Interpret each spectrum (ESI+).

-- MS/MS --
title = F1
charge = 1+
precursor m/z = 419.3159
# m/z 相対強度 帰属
401.243 4
401.192 4
389.136 5
382.154 4
380.391 4
360.838 100
305.994 5
261.083 5
239.925 4
149.023 100 C8H5O3+
135.080 17 C9H11O+
127.936 4
117.070 4 C9H9+
Call: C26H43O4+; most likely C26H42O4 as [M+H]+. No structure assigned. Eluted at 5188 s.
Chance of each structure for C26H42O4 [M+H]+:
Diisononyl phthalate, CC(C)CCCCCCOC(=O)c1ccccc1C(=O)OCCCCCCC(C)C: 0.30
Octyl decyl phthalate, CCCCCCCCCCOC(=O)c1ccccc1C(=O)OCCCCCCCC: 0.04
something else: 0.66

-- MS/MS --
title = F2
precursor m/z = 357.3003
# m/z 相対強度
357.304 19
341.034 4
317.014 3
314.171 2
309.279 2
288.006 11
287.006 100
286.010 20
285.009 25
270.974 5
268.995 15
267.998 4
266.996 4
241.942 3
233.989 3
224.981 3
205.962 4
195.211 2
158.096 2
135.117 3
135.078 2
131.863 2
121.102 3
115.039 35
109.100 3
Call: C21H41O4+; most likely C21H40O4 as [M+H]+. No structure assigned. Eluted at 5199 s.

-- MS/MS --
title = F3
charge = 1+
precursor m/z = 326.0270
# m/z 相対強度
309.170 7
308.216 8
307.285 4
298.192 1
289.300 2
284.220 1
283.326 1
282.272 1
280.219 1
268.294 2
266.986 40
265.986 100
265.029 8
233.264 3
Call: Likely inorganic or metal-containing ion. This scan alone may not settle the call. Eluted at 5205 s.

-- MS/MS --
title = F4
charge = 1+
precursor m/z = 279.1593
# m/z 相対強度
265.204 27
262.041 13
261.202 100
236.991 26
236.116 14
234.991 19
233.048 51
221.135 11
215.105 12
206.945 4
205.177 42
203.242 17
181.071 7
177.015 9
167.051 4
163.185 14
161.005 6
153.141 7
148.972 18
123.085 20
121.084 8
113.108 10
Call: The ion is C16H23O4+. This scan alone may not settle the call. Eluted at 5210 s.

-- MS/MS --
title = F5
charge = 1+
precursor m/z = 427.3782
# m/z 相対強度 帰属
421.255 2
409.275 2
409.150 3
367.246 2
353.710 2
353.190 3
324.326 3
312.921 4
300.951 4
295.153 3
293.253 2
269.212 4 C16H29O3+
234.112 4
215.180 2
205.964 4
203.127 8 C10H19O4+
185.117 9 C10H17O3+
147.065 8 C6H11O4+
139.111 3
129.054 66 C6H9O3+
121.029 3
111.044 100 C6H7O2+
106.904 2
101.060 58 C5H9O2+
95.086 4
Call: C26H51O4+; most likely C26H50O4 as [M+H]+. No structure assigned. Eluted at 5212 s.
Chance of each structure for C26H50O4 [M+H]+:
bis(8-methylnonyl) hexanedioate, CC(C)CCCCCCCOC(=O)CCCCC(=O)OCCCCCCCC(C)C: 0.21
didecyl hexanedioate, CCCCCCCCCCOC(=O)CCCCC(=O)OCCCCCCCCCC: 0.08
bis(5-methyl-2-propan-2-ylhexyl) hexanedioate, CC(C)CCC(COC(=O)CCCCC(=O)OCC(CCC(C)C)C(C)C)C(C)C: 0.03
something else: 0.68

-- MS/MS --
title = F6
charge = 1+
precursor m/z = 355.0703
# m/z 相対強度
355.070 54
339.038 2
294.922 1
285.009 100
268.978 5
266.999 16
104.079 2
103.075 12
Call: Likely siloxane background ion. Eluted at 5218 s.

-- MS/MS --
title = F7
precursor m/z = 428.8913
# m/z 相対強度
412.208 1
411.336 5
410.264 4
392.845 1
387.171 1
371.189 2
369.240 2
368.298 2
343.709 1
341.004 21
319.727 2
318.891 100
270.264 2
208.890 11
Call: The ion is C9H16Cl6O4P+. This scan alone may not settle the call. Eluted at 5222 s.

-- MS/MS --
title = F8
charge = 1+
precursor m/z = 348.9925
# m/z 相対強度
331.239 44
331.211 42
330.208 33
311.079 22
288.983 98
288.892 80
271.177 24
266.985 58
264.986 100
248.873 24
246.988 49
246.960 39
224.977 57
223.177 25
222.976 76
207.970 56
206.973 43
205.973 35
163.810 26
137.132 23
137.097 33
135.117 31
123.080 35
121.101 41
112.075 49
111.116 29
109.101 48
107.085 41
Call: Likely inorganic or metal-containing ion. This scan alone may not settle the call. Eluted at 5222 s.

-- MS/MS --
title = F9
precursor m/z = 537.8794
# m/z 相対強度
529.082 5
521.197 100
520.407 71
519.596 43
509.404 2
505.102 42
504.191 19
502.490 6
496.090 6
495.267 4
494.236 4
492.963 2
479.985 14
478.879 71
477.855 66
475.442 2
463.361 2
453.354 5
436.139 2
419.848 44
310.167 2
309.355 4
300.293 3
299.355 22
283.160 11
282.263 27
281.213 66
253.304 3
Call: Likely inorganic or metal-containing ion. This scan alone may not settle the call. Eluted at 5224 s.

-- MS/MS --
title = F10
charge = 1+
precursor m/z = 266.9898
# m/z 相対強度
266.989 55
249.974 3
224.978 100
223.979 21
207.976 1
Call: Likely inorganic or metal-containing ion. Eluted at 5227 s.

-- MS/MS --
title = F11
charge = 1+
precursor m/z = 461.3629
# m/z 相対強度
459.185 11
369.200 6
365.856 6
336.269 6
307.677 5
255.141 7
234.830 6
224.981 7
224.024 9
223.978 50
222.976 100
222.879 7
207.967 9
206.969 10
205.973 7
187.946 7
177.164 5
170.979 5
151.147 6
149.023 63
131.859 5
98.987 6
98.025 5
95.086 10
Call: Ion formula probably C29H49O4+. This scan alone may not settle the call. Eluted at 5230 s.

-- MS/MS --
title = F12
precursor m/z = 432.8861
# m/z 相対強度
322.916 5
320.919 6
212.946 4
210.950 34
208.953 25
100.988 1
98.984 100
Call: Likely inorganic or metal-containing ion. Eluted at 5234 s.

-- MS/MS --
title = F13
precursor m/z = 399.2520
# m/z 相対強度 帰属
381.316 7
353.318 4
325.164 5
315.901 19
314.901 28
313.886 6
312.885 8
299.161 31 C12H28O6P+
267.121 5
243.098 5 C8H20O6P+
239.060 2
233.148 2
225.089 2
213.054 7
207.967 4
199.072 100 C6H16O5P+
195.101 2
158.965 2
143.010 17 C2H8O5P+
135.116 2
129.055 17 C6H9O3+
124.999 3
111.044 24 C6H7O2+
109.101 2
104.992 2
101.096 11 C6H13O+
101.060 12 C5H9O2+
98.984 9 H4O4P+
Call: Likely Tri(butoxyethyl)phosphate, CCCCOCCOP(=O)(OCCOCCCC)OCCOCCCC or a close isomer (C18H39O7P, [M+H]+). Likely class: Organic phosphoric acids and derivatives. Eluted at 5237 s.
Chance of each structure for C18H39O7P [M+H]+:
Tri(butoxyethyl)phosphate, CCCCOCCOP(=O)(OCCOCCCC)OCCOCCCC: 0.43
something else: 0.57

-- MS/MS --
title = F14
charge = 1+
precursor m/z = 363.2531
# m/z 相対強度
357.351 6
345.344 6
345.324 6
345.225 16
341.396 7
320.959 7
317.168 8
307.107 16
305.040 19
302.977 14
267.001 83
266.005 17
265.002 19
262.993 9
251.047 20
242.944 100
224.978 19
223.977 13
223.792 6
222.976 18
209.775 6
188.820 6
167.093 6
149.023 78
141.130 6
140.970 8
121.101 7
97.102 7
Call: Ion formula probably C22H35O4+. Much of the strong signal is not assigned to this ion. Eluted at 5243 s.

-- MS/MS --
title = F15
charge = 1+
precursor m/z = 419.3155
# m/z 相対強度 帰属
401.252 5
360.838 82
220.993 5
207.965 12
149.023 100 C8H5O3+
139.933 5
135.081 25 C9H11O+
117.069 12 C9H9+
109.101 9 C8H13+
Call: C26H43O4+; most likely C26H42O4 as [M+H]+. No structure assigned. Eluted at 5254 s.
Chance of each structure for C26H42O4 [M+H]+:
Diisononyl phthalate, CC(C)CCCCCCOC(=O)c1ccccc1C(=O)OCCCCCCC(C)C: 0.30
Octyl decyl phthalate, CCCCCCCCCCOC(=O)c1ccccc1C(=O)OCCCCCCCC: 0.04
something else: 0.66

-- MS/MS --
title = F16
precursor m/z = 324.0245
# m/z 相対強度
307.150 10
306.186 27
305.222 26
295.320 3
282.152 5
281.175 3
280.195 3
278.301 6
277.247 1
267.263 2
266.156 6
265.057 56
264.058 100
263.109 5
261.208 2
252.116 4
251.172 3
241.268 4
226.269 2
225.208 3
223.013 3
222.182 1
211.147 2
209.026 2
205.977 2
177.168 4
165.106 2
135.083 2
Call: Likely inorganic or metal-containing ion. This scan alone may not settle the call. Eluted at 5261 s.

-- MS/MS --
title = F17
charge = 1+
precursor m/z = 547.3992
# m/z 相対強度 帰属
487.948 2
467.216 2
465.947 1
464.469 1
375.654 2
354.333 1
305.138 100 C17H21O5+
302.365 1
295.872 2
292.234 4
264.984 2
263.017 5
261.113 2
230.810 1
207.947 1
193.013 11 C9H5O5+
175.109 2
165.091 2
143.938 2
133.086 7
126.170 2
115.128 1
111.117 2
109.102 2
100.112 2
98.910 1
97.100 2
96.090 1
Call: C33H55O6+; most likely C33H54O6 as [M+H]+. No structure assigned. Eluted at 5261 s.
Chance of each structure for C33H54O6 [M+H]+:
Tris(2-ethylhexyl)trimellitate, CCCCC(CC)COC(=O)c1ccc(C(=O)OCC(CC)CCCC)c(C(=O)OCC(CC)CCCC)c1: 0.25
trioctyl benzene-1,2,4-tricarboxylate, CCCCCCCCOC(=O)c1ccc(C(=O)OCCCCCCCC)c(C(=O)OCCCCCCCC)c1: 0.19
tris(6-methylheptyl) benzene-1,2,4-tricarboxylate, CC(C)CCCCCOC(=O)c1ccc(C(=O)OCCCCCC(C)C)c(C(=O)OCCCCCC(C)C)c1: 0.05
something else: 0.51

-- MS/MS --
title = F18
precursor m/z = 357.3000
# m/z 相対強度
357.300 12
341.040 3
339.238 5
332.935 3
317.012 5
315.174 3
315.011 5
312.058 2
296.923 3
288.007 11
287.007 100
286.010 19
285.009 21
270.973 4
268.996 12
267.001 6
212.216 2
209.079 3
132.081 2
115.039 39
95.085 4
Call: C21H41O4+; most likely C21H40O4 as [M+H]+. No structure assigned. Eluted at 5264 s.

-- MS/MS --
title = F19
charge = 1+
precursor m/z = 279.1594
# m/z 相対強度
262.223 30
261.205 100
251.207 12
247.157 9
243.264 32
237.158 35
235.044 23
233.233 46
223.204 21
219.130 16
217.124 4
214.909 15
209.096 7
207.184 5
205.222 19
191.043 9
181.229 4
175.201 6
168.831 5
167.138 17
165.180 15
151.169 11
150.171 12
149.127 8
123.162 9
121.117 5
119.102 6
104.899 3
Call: The ion is C16H23O4+. This scan alone may not settle the call. Eluted at 5276 s.

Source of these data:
Sample origin: Homo sapiens
MS platform: LTQ Orbitrap Velos
Run details: strain: Calu-3; method: lipidomics LC-MS/MS, positive mode, C18 column, LTQ Orbitrap Velos; treatment: mock infection; material: cultured lung cells, lipid extract; extract: MPLEx chloroform/methanol, organic phase (lipids); time: 0 h
Project: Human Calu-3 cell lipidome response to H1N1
Keywords: omics, lipidomics, H7N9
Accession: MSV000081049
